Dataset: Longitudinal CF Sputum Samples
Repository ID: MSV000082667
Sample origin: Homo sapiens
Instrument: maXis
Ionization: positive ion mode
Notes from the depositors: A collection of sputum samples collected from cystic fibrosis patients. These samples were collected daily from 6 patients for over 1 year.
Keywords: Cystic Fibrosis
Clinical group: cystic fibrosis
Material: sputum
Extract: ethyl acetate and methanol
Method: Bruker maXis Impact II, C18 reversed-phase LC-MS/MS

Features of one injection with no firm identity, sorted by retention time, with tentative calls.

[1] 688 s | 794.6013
184.074 100
735.530 12 C43H76O7P+ (C3H9N lost)
794.602 11 C46H85NO7P+ (precursor)
736.530 7 C42H75NO7P+ (C4H10 lost)
146.985 6 C4H4O4P+
792.586 5
589.551 3
185.079 3
86.101 3
590.556 3
733.517 2
611.530 2
734.506 2
737.520 2
124.999 1
457.227 1
307.298 1
612.531 1
164.994 1
195.007 1
186.080 1
ID: Ion C46H85NO7P+, likely [M+H]+ of C46H84NO7P; structure open. This scan alone may not settle the call. Estimated probability 0.71.

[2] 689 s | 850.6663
184.075 100
850.663 39 C50H93NO7P+ (precursor)
371.107 15
355.065 10
780.565 8
848.645 8
846.623 8
372.109 7
361.352 7 C25H45O+
299.063 7
783.563 7
361.031 6
104.114 6
782.569 6
848.516 6
791.591 6 C47H84O7P+ (C3H9N lost)
146.992 5
375.076 5
355.167 5
717.228 5
223.059 5
297.078 5
ID: Likely the lipid PC O-42:5 (C50H92NO7P, [M+H]+). Estimated probability 0.74.

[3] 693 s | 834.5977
184.076 100
651.529 81
834.595 65 C48H85NO8P+ (precursor)
775.513 62
361.277 32 C23H37O3+
649.507 30
773.496 29
146.983 28 C4H4O4P+
832.581 28
652.533 25
776.523 24 C44H75NO8P+ (C4H10 lost)
362.273 21 C22H36NO3+
652.605 21 C44H78NO2+ (C4H7O6P lost)
629.544 18
653.548 14
627.522 13
119.089 10
630.566 10
86.102 10
323.167 10 C21H23O3+
351.133 9
774.528 9
ID: Ion C48H85NO8P+, likely [M+H]+ of C48H84NO8P; structure open. Class: Glycerophospholipids. Estimated probability 0.74.

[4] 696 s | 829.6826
184.075 100
185.080 16
146.983 14 C4H4O4P+
773.514 12
829.683 11 C47H94N2O7P+ (precursor)
361.265 8
593.493 8
768.692 8
785.526 8
649.523 7 C36H74O7P+ (C11H20N2 lost)
186.078 7
663.477 7
769.584 7
284.252 6
164.993 6
193.057 6
164.012 6 C4H7NO4P+
827.714 6
235.098 5 C13H15O4+
752.027 5
808.481 5
546.401 5
ID: Tentatively the lipid SM 42:2;O3 (C47H93N2O7P, [M+H]+). This scan alone may not settle the call. Estimated probability 0.64.

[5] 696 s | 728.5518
184.074 100
339.288 98 C21H39O3+
337.270 27
392.290 19 C20H43NO4P+
307.303 19 C21H39O+
338.273 13
135.119 13 C10H15+
279.265 12
363.293 12 C23H39O3+
362.271 11 C22H36NO3+
340.286 11 C20H38NO3+
669.475 10
668.490 10
171.121 10
587.543 10 C39H71O3+ (C2H8NO4P lost)
201.166 9 C15H21+
164.006 8
204.184 8
99.048 8
361.278 8 C23H37O3+
728.542 7
189.158 7
ID: Ion C41H79NO7P+, likely [M+H]+ of C41H78NO7P; structure open. Class: Glycerophospholipids. This scan alone may not settle the call. Estimated probability 0.76.

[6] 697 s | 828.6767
184.072 100
773.504 16
828.684 13 C48H95NO7P+ (precursor)
185.081 12 C9H13O4+
825.662 6
649.514 5 C36H74O7P+ (C12H21N lost)
824.626 5
772.573 4
399.153 4
183.903 4
385.273 4
738.460 4
164.006 4
826.641 4
279.120 4
465.231 4
771.902 3
163.964 3
826.538 3
186.197 3
824.563 3
146.982 3
ID: Tentatively the lipid PC O-40:2 (C48H94NO7P, [M+H]+). Estimated probability 0.56.

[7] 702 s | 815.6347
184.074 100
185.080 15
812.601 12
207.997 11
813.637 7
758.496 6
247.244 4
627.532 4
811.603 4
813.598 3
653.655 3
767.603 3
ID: Tentatively the lipid PC 38:2 (C46H88NO8P, [M+H]+). What was isolated is the M+1 isotope of that ion. Estimated probability 0.56.

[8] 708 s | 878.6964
184.076 100
185.080 18
876.680 15
808.571 12
875.658 10
808.619 8 C47H87NO7P+ (C5H10 lost)
186.096 8
305.976 8
876.561 7
665.441 7
353.148 7
749.526 6
146.978 6
303.260 6
181.089 6 C10H13O3+
816.573 5
625.514 5 C34H74O7P+
809.597 5
524.457 5
747.483 5
ID: Ion C52H97NO7P+, likely [M+H]+ of C52H96NO7P; structure open. Estimated probability 0.71.

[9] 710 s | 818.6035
184.074 100
759.519 17
757.514 14
818.593 14
816.587 8
814.570 8
185.083 6 C9H13O4+
758.525 6
636.518 6
146.984 5 C4H4O4P+
815.629 4
815.564 4
252.211 4
756.524 4
653.574 4
526.327 4
375.293 3
762.544 3
673.510 3
198.979 3
123.121 3
149.131 3
ID: Tentatively the lipid PC O-40:7 (C48H84NO7P, [M+H]+). Estimated probability 0.58.

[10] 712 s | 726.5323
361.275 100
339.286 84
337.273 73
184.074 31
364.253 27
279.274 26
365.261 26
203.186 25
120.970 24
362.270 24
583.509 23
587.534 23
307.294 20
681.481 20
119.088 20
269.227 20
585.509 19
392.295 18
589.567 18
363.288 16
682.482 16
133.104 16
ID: Neutral losses: C2H7N to 681.481.

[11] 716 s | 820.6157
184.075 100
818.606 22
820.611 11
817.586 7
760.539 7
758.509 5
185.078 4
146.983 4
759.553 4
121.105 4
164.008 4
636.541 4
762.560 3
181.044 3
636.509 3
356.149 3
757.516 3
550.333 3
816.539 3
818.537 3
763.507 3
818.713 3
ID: Likely the lipid PC O-40:6 (C48H86NO7P, [M+H]+). This scan alone may not settle the call. Estimated probability 0.85.

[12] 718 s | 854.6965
184.075 100
146.987 12 C4H4O4P+
185.076 11
674.514 9 C37H73NO7P+ (C13H24 lost)
854.698 8 C50H97NO7P+ (precursor)
110.069 7
851.667 6
123.046 5 C7H7O2+
361.146 5
164.005 4
788.567 4
852.592 4
784.570 4
723.486 4
249.214 4
390.398 4
850.601 4
811.545 4
385.157 4
254.111 3
850.669 3
852.724 3
ID: Ion formula probably C50H97NO7P+. Estimated probability 0.58.

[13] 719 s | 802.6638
184.075 100
623.503 17 C34H72O7P+ (C12H21N lost)
747.486 15
146.983 13
601.521 6
800.643 5
185.081 4 C9H13O4+
768.599 4
191.183 4
798.624 4
186.078 4
646.477 4
746.600 4
467.267 3
624.502 3
578.527 3
800.542 3
164.010 3
761.552 3
749.545 3
120.970 3
459.242 3
ID: Tentatively the lipid PC O-38:1 (C46H92NO7P, [M+H]+). Estimated probability 0.58.

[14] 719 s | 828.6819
184.075 100
828.686 16 C48H95NO7P+ (precursor)
773.498 12
361.267 9
185.079 9
645.481 8 C36H70O7P+ (C12H25N lost)
769.477 8
649.518 8 C36H74O7P+ (C12H21N lost)
184.103 7
826.688 6
650.512 5 C35H73NO7P+ (C13H22 lost)
139.155 5
765.503 4
181.090 4
646.474 4
489.224 4
768.595 3
199.153 3
826.580 3
824.652 3
316.335 3
770.500 3
ID: Tentatively the lipid PC O-40:2 (C48H94NO7P, [M+H]+). Estimated probability 0.58.

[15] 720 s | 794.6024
184.074 100
794.601 13 C46H85NO7P+ (precursor)
735.526 10
146.985 9 C4H4O4P+
185.075 6
736.533 5 C42H75NO7P+ (C4H10 lost)
589.550 3
611.536 3
737.522 2
792.579 2
186.075 1
104.114 1
164.012 1
590.583 1
86.103 1
590.549 1
651.526 1
467.274 1
ID: Ion C46H85NO7P+, likely [M+H]+ of C46H84NO7P; structure open. Class: Glycerophospholipids. This scan alone may not settle the call. Estimated probability 0.86.

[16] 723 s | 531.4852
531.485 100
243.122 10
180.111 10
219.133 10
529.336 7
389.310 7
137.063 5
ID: The ion is C32H64N2NaO2+. This ion alone may not settle the call.

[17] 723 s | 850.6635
184.073 100
783.571 15
791.588 15 C45H85NaO7P+ (C3H9N lost)
780.541 14
850.665 12 C48H94NNaO7P+ (precursor)
794.603 10 C44H86NNaO7P+ (C4H8 lost)
724.478 9
165.049 9
95.090 9
186.077 7
265.943 7
846.615 7
793.793 7
289.276 6 C17H37O3+
301.056 6
797.562 6
515.442 6
162.954 6
491.259 6
781.550 6
847.622 6
181.087 5 C10H13O3+
ID: Ion formula probably C48H94NNaO7P+. This ion alone may not settle the call. Estimated probability 0.72.

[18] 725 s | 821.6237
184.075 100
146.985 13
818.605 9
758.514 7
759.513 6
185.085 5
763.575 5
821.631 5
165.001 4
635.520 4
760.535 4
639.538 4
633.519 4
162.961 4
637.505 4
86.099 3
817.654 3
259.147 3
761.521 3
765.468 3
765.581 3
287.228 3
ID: Ion formula probably C48H87NO7P+. What was isolated is the M+1 isotope of that ion. Estimated probability 0.64.

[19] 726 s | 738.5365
184.073 100
683.496 28
185.076 13
146.981 11
679.471 11 C39H68O7P+ (C3H9N lost)
135.116 8 C10H15+
537.517 7
599.490 7
684.501 6
361.267 5
681.485 5 C39H70O7P+ (C3H7N lost)
279.268 5 C19H35O+
680.540 5 C40H75NO5P+ (C2H2O2 lost)
122.111 4
81.075 4
484.271 4
600.501 4
313.285 4
184.914 4
167.128 4
535.521 4
559.460 3
ID: Tentatively the lipid PC O-34:5 (C42H76NO7P, [M+H]+). Estimated probability 0.60.

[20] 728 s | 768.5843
184.074 100
709.510 25
768.584 21
563.536 11
710.513 10
146.983 9 C4H4O4P+
185.076 4
585.520 3
564.536 3
164.009 3
711.525 3
627.525 3
120.969 2
86.101 2
625.514 2
729.484 2
164.997 2
125.137 2
628.539 1
341.300 1
631.513 1
708.490 1
ID: Ion formula probably C44H83NO7P+. This scan alone may not settle the call. Estimated probability 0.66.

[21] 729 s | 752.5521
184.073 100
361.271 97
389.303 64 C25H41O3+
362.274 56
164.012 38 C4H7NO4P+
146.984 36 C4H4O4P+
307.300 30 C21H39O+
613.550 28
185.076 26
709.518 25 C41H74O7P+ (C2H5N lost)
571.472 25
390.272 21
363.295 19
392.292 15 C20H43NO4P+
612.538 15 C40H70NO3+ (C3H9O4P lost)
695.470 15
611.554 15 C38H76O3P+ (C5H3NO4 lost)
109.105 14
186.076 14
364.256 14
707.490 14
711.521 13
ID: Tentatively the lipid PE O-38:5 (C43H78NO7P, [M+H]+). This scan alone may not settle the call. Estimated probability 0.65.

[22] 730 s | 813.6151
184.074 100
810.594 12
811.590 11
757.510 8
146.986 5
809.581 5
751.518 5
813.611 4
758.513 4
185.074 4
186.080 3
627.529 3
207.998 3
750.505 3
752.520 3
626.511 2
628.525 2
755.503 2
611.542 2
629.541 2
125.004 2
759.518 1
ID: Tentatively the lipid PC 38:3 (C46H86NO8P, [M+H]+). What was isolated is the M+1 isotope of that ion. Estimated probability 0.63.
